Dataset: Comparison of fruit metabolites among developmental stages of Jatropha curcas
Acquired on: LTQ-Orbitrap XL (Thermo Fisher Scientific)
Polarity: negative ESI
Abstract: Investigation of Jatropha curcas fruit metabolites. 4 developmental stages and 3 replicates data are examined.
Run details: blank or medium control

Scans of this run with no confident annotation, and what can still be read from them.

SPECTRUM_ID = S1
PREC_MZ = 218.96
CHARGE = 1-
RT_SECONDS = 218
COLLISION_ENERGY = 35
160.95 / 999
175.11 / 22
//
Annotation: Composition C8H5Cl2O3-; not identified further. This scan alone may not settle the call.

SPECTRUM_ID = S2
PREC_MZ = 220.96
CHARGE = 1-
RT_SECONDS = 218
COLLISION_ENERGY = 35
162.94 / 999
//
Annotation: Composition C8H5Cl2O3-; not identified further. What was isolated is the M+2 isotope of that ion.

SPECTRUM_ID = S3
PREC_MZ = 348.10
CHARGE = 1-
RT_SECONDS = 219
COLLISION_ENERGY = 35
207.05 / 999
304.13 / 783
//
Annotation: [M-H]- of C16H19N3O4S; a weak lead is Ampicillin, CC1(C)SC2C(NC(=O)C(N)c3ccccc3)C(=O)N2C1C(=O)O or something close to it. This scan alone may not settle the call.
Possible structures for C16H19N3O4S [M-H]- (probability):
Ampicillin, CC1(C)SC2C(NC(=O)C(N)c3ccccc3)C(=O)N2C1C(=O)O: 0.56
CC1(C)SC2CN(NC(=O)Cc3ccccc3)C(=O)N2C1C(=O)O: 0.06
Penicillin T, CC1(C)SC2C(NC(=O)Cc3ccc(N)cc3)C(=O)N2C1C(=O)O: 0.06
cephradine, CC1=C(C(=O)O)N2C(=O)C(NC(=O)C(N)C3=CCC=CC3)C2SC1: 0.04
none of these: 0.28

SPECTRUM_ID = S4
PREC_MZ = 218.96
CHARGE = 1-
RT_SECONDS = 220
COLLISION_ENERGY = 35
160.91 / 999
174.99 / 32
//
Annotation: Ion formula probably C8H5Cl2O3-.

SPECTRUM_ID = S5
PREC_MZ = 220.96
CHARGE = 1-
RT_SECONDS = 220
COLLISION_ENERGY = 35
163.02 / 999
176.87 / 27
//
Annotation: Composition C8H5Cl2O3-; not identified further. What was isolated is the M+2 isotope of that ion.

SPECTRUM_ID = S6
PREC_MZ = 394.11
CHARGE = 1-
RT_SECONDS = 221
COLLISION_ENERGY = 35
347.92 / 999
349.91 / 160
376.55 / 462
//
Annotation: Ion formula probably C17H20N3O6S-. This ion alone may not settle the call.

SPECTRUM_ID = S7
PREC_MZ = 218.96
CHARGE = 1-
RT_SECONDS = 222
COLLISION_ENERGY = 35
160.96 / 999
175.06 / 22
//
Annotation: [M-H]- of C8H6Cl2O3; a weak lead is 2,4-Dichlorophenoxyacetic acid, O=C(O)COc1ccc(Cl)cc1Cl or something close to it. Class: Benzene and substituted derivatives.
Possible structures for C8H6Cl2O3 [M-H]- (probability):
2,4-Dichlorophenoxyacetic acid, O=C(O)COc1ccc(Cl)cc1Cl: 0.33
3,4-dichlorophenoxyacetic acid, O=C(O)COc1ccc(Cl)c(Cl)c1: 0.04
none of these: 0.63

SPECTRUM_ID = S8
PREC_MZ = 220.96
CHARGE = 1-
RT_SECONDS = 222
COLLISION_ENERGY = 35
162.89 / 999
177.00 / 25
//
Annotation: Ion formula probably C8H5Cl2O3-. What was isolated is the M+2 isotope of that ion.
